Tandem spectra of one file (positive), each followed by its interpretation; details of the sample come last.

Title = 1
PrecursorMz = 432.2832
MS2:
1. 89.059 ... 283 (C4H9O2+ (piece *CCOCCO))
2. 133.086 ... 503 (C6H13O3+ (piece *CCOCCOCCO))
3. 177.112 ... 350 (C8H17O4+ (piece *CCOCCOCCOCCO))
4. 221.138 ... 98 (C10H21O5+ (piece *CCOCCOCCOCCOCCO))
5. 327.200 ... 44 (C14H31O8+ (piece *OCCOCCOCCOCCOCCOCCOCCO))
6. 371.224 ... 42 (C16H35O9+ (piece *OCCOCCOCCOCCOCCOCCOCCOCCO))
7. 415.253 ... 1000 (C18H39O10+ (loss of NH3))
8. 416.256 ... 233
9. 432.279 ... 403 (C18H42NO10+ precursor)
END
[M+NH4]+ of C18H38O10, probably Nonaethylene glycol, OCCOCCOCCOCCOCCOCCOCCOCCOCCO. Estimated probability 0.87. RT = 0.4 min.
Chance of each structure for C18H38O10 [M+NH4]+: Nonaethylene glycol, OCCOCCOCCOCCOCCOCCOCCOCCOCCO (0.87); something else (0.13)

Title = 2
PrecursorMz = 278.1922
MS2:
1. 84.082 ... 18 (C5H10N+)
2. 91.055 ... 56 (C7H7+)
3. 105.069 ... 35 (C8H9+)
4. 117.070 ... 74 (C9H9+)
5. 149.022 ... 35
6. 155.086 ... 51 (C12H11+)
7. 179.082 ... 13
8. 191.084 ... 52 (C15H11+ (loss of C5H13N))
9. 205.098 ... 15 (C16H13+ (loss of C4H11N))
10. 218.108 ... 12
11. 233.133 ... 290 (C18H17+ (loss of C2H7N))
12. 234.136 ... 47
13. 278.190 ... 1000 (C20H24N+ precursor)
END
Ion formula probably C20H24N+. A better scan would help confirm this. Estimated probability 0.70. RT = 0.3 min

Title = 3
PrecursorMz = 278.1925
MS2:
1. 84.080 ... 32 (C5H10N+)
2. 91.054 ... 70 (C7H7+)
3. 105.068 ... 113 (C8H9+)
4. 117.071 ... 151 (C9H9+)
5. 149.024 ... 51
6. 155.083 ... 20
7. 179.088 ... 12
8. 191.085 ... 56 (C15H11+ (loss of C5H13N))
9. 218.103 ... 19
10. 233.130 ... 298 (C18H17+ (loss of C2H7N))
11. 233.160 ... 34
12. 234.134 ... 52
13. 278.190 ... 1000 (C20H24N+ precursor)
END
Ion formula probably C20H24N+. A better scan would help confirm this. Estimated probability 0.74. RT = 0.3 min

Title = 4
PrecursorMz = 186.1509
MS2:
1. 81.070 ... 68 (C6H9+)
2. 105.074 ... 92
3. 107.085 ... 145 (C8H11+ (loss of C2H9NO2))
4. 109.064 ... 112 (C7H9O+ (loss of C3H11NO))
5. 109.101 ... 326 (C8H13+ (loss of C2H7NO2))
6. 123.115 ... 158 (C9H15+ (loss of CH5NO2))
7. 127.110 ... 144 (C8H15O+ (loss of C2H5NO))
8. 133.102 ... 684 (C10H13+ (loss of 2 H2O + NH3))
9. 151.112 ... 1000 (C10H15O+ (loss of H2O + NH3))
10. 169.123 ... 368 (C10H17O2+ (loss of NH3))
11. 186.151 ... 58
END
Ion formula probably C10H20NO2+. A better scan would help confirm this. Estimated probability 0.88. RT = 0.4 min

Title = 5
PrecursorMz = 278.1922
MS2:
1. 81.073 ... 19
2. 91.053 ... 45 (C7H7+)
3. 105.069 ... 128 (C8H9+)
4. 117.069 ... 70 (C9H9+)
5. 129.054 ... 21
6. 129.069 ... 20 (C10H9+)
7. 130.055 ... 19
8. 149.023 ... 60
9. 155.087 ... 72 (C12H11+)
10. 191.084 ... 30 (C15H11+ (loss of C5H13N))
11. 207.116 ... 22 (C16H15+ (loss of C4H9N))
12. 233.131 ... 324 (C18H17+ (loss of C2H7N))
13. 234.139 ... 55
14. 278.189 ... 1000 (C20H24N+ precursor)
END
Ion formula probably C20H24N+. A better scan would help confirm this. Estimated probability 0.76. RT = 0.4 min

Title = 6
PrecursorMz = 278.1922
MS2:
1. 84.079 ... 17 (C5H10N+)
2. 91.054 ... 37 (C7H7+)
3. 105.071 ... 31 (C8H9+)
4. 105.090 ... 14
5. 117.069 ... 86 (C9H9+)
6. 129.068 ... 16 (C10H9+)
7. 149.024 ... 21
8. 155.085 ... 16 (C12H11+)
9. 191.088 ... 44
10. 205.089 ... 13
11. 218.114 ... 15
12. 233.132 ... 239 (C18H17+ (loss of C2H7N))
13. 234.136 ... 65
14. 278.189 ... 1000 (C20H24N+ precursor)
END
Ion formula probably C20H24N+. A better scan would help confirm this. Estimated probability 0.69. RT = 0.2 min

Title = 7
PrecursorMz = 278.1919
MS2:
1. 79.051 ... 13
2. 84.078 ... 14
3. 91.055 ... 59 (C7H7+)
4. 105.070 ... 67 (C8H9+)
5. 117.069 ... 90 (C9H9+)
6. 149.023 ... 73
7. 155.085 ... 14 (C12H11+)
8. 191.083 ... 62 (C15H11+ (loss of C5H13N))
9. 205.091 ... 14
10. 207.116 ... 13 (C16H15+ (loss of C4H9N))
11. 233.132 ... 210 (C18H17+ (loss of C2H7N))
12. 234.139 ... 38
13. 278.190 ... 1000 (C20H24N+ precursor)
END
Ion formula probably C20H24N+. A better scan would help confirm this. Estimated probability 0.76. RT = 0.3 min

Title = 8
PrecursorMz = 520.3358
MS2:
1. 87.044 ... 44 (C4H7O2+)
2. 89.059 ... 337 (C4H9O2+ (piece *CCOCCO))
3. 133.086 ... 689 (C6H13O3+ (piece *CCOCCOCCO))
4. 134.088 ... 41
5. 177.112 ... 417 (C8H17O4+ (piece *CCOCCOCCOCCO))
6. 221.139 ... 132 (C10H21O5+ (piece *CCOCCOCCOCCOCCO))
7. 265.164 ... 76 (C12H25O6+ (piece *CCOCCOCCOCCOCCOCCO))
8. 309.190 ... 61
9. 503.305 ... 986 (C22H47O12+ (loss of NH3))
10. 504.308 ... 253
11. 505.314 ... 50
12. 520.331 ... 1000 (C22H50NO12+ precursor)
END
[M+NH4]+ of C22H46O12, probably undecaethylene glycol, OCCOCCOCCOCCOCCOCCOCCOCCOCCOCCOCCO. Class: Organooxygen compounds. Estimated probability 0.86. RT = 0.4 min.
Chance of each structure for C22H46O12 [M+NH4]+: undecaethylene glycol, OCCOCCOCCOCCOCCOCCOCCOCCOCCOCCOCCO (0.86); something else (0.14)

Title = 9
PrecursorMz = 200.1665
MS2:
1. 81.069 ... 91 (C6H9+)
2. 83.084 ... 110 (C6H11+)
3. 105.069 ... 101 (C8H9+ (loss of C3H13NO2))
4. 109.064 ... 90 (C7H9O+ (loss of C4H13NO))
5. 121.102 ... 126 (C9H13+ (loss of C2H9NO2))
6. 123.116 ... 358 (C9H15+ (loss of C2H7NO2))
7. 125.097 ... 89 (C8H13O+ (loss of C3H9NO))
8. 127.075 ... 99 (C7H11O2+ (loss of C4H11N))
9. 147.118 ... 1000 (C11H15+ (loss of 2 H2O + NH3))
10. 148.121 ... 100
11. 156.135 ... 141
12. 165.127 ... 747 (C11H17O+ (loss of H2O + NH3))
13. 183.138 ... 324 (C11H19O2+ (loss of NH3))
14. 200.169 ... 97
END
Ion formula probably C11H22NO2+. This spectrum alone may not be enough to confirm it. Estimated probability 0.66. RT = 0.4 min

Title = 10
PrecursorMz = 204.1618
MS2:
1. 91.055 ... 45 (C7H7+)
2. 107.085 ... 173 (C8H11+ (loss of C2H11NO3))
3. 109.100 ... 463 (C8H13+ (loss of C2H9NO3))
4. 110.105 ... 53
5. 123.114 ... 105
6. 127.074 ... 46 (C7H11O2+ (loss of C3H11NO))
7. 133.101 ... 724 (C10H13+ (loss of H9NO3))
8. 134.104 ... 82
9. 151.112 ... 1000 (C10H15O+ (loss of 2 H2O + NH3))
10. 152.115 ... 103
11. 169.122 ... 738 (C10H17O2+ (loss of H2O + NH3))
12. 170.126 ... 92
13. 187.137 ... 61
END
Ion formula probably C10H22NO3+. A better scan would help confirm this. Estimated probability 0.55. RT = 0.4 min

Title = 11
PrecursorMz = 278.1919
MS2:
1. 91.052 ... 54
2. 105.070 ... 67 (C8H9+)
3. 117.069 ... 77 (C9H9+)
4. 118.077 ... 12
5. 149.030 ... 27
6. 155.085 ... 25 (C12H11+)
7. 179.082 ... 12
8. 191.088 ... 27
9. 193.089 ... 12
10. 233.133 ... 256 (C18H17+ (loss of C2H7N))
11. 234.135 ... 41
12. 278.190 ... 1000 (C20H24N+ precursor)
END
Ion formula probably C20H24N+. A better scan would help confirm this. Estimated probability 0.77. RT = 0.3 min

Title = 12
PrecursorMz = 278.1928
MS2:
1. 84.079 ... 15 (C5H10N+)
2. 91.054 ... 63 (C7H7+)
3. 105.070 ... 84 (C8H9+)
4. 106.070 ... 13
5. 117.069 ... 106 (C9H9+)
6. 129.075 ... 17
7. 149.022 ... 60
8. 155.083 ... 38 (C12H11+)
9. 191.083 ... 17
10. 205.097 ... 19
11. 218.115 ... 14
12. 233.132 ... 217 (C18H17+ (loss of C2H7N))
13. 234.133 ... 30
14. 278.190 ... 1000 (C20H24N+ precursor)
END
Ion formula probably C20H24N+. A better scan would help confirm this. Estimated probability 0.74. RT = 0.3 min

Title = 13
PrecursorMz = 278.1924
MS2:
1. 84.083 ... 21
2. 85.085 ... 14
3. 91.053 ... 75 (C7H7+)
4. 105.071 ... 72 (C8H9+)
5. 117.071 ... 82 (C9H9+)
6. 129.070 ... 11 (C10H9+)
7. 149.024 ... 43
8. 189.100 ... 11
9. 191.085 ... 28 (C15H11+ (loss of C5H13N))
10. 218.107 ... 16
11. 233.132 ... 216 (C18H17+ (loss of C2H7N))
12. 233.170 ... 17
13. 234.136 ... 39
14. 278.190 ... 1000 (C20H24N+ precursor)
END
Ion formula probably C20H24N+. A better scan would help confirm this. Estimated probability 0.77. RT = 0.3 min

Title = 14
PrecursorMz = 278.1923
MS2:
1. 84.083 ... 28
2. 91.053 ... 39 (C7H7+)
3. 105.069 ... 100 (C8H9+)
4. 117.070 ... 124 (C9H9+)
5. 149.024 ... 36
6. 155.085 ... 27 (C12H11+)
7. 179.084 ... 13 (C14H11+ (loss of C6H13N))
8. 191.089 ... 51
9. 205.099 ... 36 (C16H13+ (loss of C4H11N))
10. 219.112 ... 21
11. 221.122 ... 14
12. 233.133 ... 331 (C18H17+ (loss of C2H7N))
13. 234.136 ... 68
14. 278.189 ... 1000 (C20H24N+ precursor)
END
Ion formula probably C20H24N+. A better scan would help confirm this. Estimated probability 0.71. RT = 0.3 min

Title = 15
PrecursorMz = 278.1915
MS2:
1. 91.054 ... 122 (C7H7+)
2. 105.068 ... 61 (C8H9+)
3. 106.071 ... 12
4. 117.069 ... 68 (C9H9+)
5. 149.023 ... 49
6. 155.084 ... 33 (C12H11+)
7. 178.080 ... 34
8. 179.086 ... 11
9. 191.084 ... 71 (C15H11+ (loss of C5H13N))
10. 193.100 ... 14 (C15H13+ (loss of C5H11N))
11. 205.104 ... 36
12. 233.131 ... 251 (C18H17+ (loss of C2H7N))
13. 234.132 ... 21
14. 278.190 ... 1000 (C20H24N+ precursor)
END
Ion formula probably C20H24N+. A better scan would help confirm this. Estimated probability 0.78. RT = 0.3 min

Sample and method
Organism: Euphorbia abdelkuri
Acquired on: Maxis II q-TOF
Preparation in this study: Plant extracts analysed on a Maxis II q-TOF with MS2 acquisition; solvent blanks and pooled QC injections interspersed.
Dataset: Various plant parts
